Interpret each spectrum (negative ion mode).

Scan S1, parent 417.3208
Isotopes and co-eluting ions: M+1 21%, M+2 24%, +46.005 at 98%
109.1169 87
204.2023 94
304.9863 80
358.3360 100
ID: Tentative composition C23H45O6-. Some main peaks are unassigned, so the spectrum may be mixed. Retention 3.3 min. Energy setting: 30.

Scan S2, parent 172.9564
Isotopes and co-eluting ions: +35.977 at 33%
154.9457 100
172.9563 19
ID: Tentative composition C7H3Cl2O-. Possibly formed in the source. Retention 3.4 min. Energy setting: 30.

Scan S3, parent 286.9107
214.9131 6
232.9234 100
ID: Reads as inorganic or metal-containing ion. This scan alone may not settle the call. Retention 3.4 min. Energy setting: 30.

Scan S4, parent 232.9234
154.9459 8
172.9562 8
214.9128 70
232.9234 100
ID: Reads as inorganic or metal-containing ion. Retention 3.4 min. Energy setting: 30.

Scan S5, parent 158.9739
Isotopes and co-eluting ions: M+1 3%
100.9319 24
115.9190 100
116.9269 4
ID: Reads as inorganic or metal-containing ion. Retention 3.4 min. Energy setting: 30.

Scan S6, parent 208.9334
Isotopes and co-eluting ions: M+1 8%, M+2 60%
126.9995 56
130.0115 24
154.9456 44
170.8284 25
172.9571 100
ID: Reads as inorganic or metal-containing ion. Retention 3.4 min. Energy setting: 30.

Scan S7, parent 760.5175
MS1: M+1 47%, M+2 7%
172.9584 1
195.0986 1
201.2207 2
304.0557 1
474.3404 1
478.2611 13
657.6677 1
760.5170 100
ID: Tentative composition C44H76NO5P2-. This scan alone may not settle the call. Retention 3.4 min. Energy setting: 30.
Fragment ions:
- 760.5170: precursor
- 478.2611: C26H42NO3P2-
- 201.2207: C13H29O-

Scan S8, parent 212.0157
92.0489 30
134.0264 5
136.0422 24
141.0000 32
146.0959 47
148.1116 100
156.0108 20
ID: No confident formula. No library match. The spectrum may be mixed. Retention 3.4 min. Energy setting: 30.

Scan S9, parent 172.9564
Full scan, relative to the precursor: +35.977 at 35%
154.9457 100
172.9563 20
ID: Tentative composition C7H3Cl2O-. Possibly formed in the source. Retention 3.4 min. Energy setting: 30.

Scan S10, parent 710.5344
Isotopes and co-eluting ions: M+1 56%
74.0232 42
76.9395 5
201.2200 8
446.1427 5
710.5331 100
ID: Tentative composition C44H72NO6-. This scan alone may not settle the call. Retention 3.4 min. Energy setting: 30.

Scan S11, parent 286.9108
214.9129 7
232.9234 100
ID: Reads as inorganic or metal-containing ion. This scan alone may not settle the call. Retention 3.4 min. Energy setting: 30.

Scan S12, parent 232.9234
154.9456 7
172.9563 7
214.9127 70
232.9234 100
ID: Reads as inorganic or metal-containing ion. Retention 3.4 min. Energy setting: 30.

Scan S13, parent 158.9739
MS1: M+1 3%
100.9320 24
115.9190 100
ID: Reads as inorganic or metal-containing ion. Retention 3.4 min. Energy setting: 30.

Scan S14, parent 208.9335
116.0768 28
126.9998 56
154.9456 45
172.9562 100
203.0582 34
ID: Ion C7H4Cl3O-, likely [M-H]- of C7H5Cl3O; structure open. This scan alone may not settle the call. Retention 3.4 min. Energy setting: 30.
Fragment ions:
- 172.9562: C7H3Cl2O- (loss of HCl)

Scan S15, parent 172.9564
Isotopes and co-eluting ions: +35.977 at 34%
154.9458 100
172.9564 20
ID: Tentative composition C7H3Cl2O-. Possibly formed in the source. Retention 3.4 min. Energy setting: 30.

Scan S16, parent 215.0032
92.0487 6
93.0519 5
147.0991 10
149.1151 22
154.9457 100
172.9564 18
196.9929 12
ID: Ranked ion formulas (unconfirmed): C10H9Cl2O- (score 0.44, explains 51%). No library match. The spectrum may be mixed. Retention 3.4 min. Energy setting: 30.

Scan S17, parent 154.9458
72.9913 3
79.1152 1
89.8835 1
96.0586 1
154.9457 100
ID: Reads as inorganic or metal-containing ion. This scan alone may not settle the call. Retention 3.4 min. Energy setting: 30.

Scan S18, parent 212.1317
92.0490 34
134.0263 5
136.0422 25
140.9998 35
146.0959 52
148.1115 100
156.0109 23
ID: No confident formula. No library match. The spectrum may be mixed. Retention 3.4 min. Energy setting: 30.

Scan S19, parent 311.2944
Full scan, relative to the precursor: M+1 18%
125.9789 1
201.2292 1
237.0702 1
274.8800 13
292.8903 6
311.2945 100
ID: Tentative composition C20H39O2-. Retention 3.5 min. Energy setting: 30.

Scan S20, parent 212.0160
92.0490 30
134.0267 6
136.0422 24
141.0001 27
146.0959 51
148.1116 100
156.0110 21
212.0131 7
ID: No confident formula. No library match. The spectrum may be mixed. Retention 3.5 min. Energy setting: 30.

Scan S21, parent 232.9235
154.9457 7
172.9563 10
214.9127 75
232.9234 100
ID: Reads as inorganic or metal-containing ion. Retention 3.5 min. Energy setting: 30.

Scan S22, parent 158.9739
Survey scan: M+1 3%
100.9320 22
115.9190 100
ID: Reads as inorganic or metal-containing ion. Retention 3.5 min. Energy setting: 30.

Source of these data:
MS platform: Thermo Q Exactive Plus Orbitrap
Sample: method: CSH, negative mode; run type: pooled QC; material: Jejunum
Title: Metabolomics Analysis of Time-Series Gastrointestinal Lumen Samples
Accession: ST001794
